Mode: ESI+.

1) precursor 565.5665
Large: 281.2939 [C18H37N2+],282.2782 [C18H36NO+],310.3095 [C20H40NO+]
Medium: 299.3049 [C18H39N2O+],309.3271 [C20H41N2+],327.3363 [C20H43N2O+]
Small: 311.3120,565.5674 [C36H73N2O2+ (precursor)]
What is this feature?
[M+H]+ of C36H72N2O2; probably N-[2-(hexadecanoylamino)ethyl]octadecanamide, CCCCCCCCCCCCCCCCCC(=O)NCCNC(=O)CCCCCCCCCCCCCCC or a near isomer. Likely class: Fatty Acyls. RT 6.7 min.
Structure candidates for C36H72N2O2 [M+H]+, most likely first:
- N-[2-(hexadecanoylamino)ethyl]octadecanamide, CCCCCCCCCCCCCCCCCC(=O)NCCNC(=O)CCCCCCCCCCCCCCC: 0.73
- something else: 0.27

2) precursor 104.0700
Large: 60.0448 [C2H6NO+ loss of C2H4O],61.0400
Medium: 56.0500 [C3H6N+ loss of CH4O2],58.0657 [C3H8N+ loss of CH2O2],60.0812 [C3H10N+ loss of CO2],79.0543
Annotation?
Likely formula C4H9NO2 ([M+H]+, ion C4H10NO2+). RT 6.7 min.

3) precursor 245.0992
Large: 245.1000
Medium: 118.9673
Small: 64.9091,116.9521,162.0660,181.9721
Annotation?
Composition C9H18NaO6+; not identified further. This ion alone may not settle the call. RT 6.6 min.

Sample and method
Source given for the study: environmental samples
Acquired on: Q Exactive
Preparation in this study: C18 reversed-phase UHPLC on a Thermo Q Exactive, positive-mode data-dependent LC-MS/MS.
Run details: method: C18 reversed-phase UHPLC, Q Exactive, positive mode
Study: EMP 500 Metabolomics
Keywords: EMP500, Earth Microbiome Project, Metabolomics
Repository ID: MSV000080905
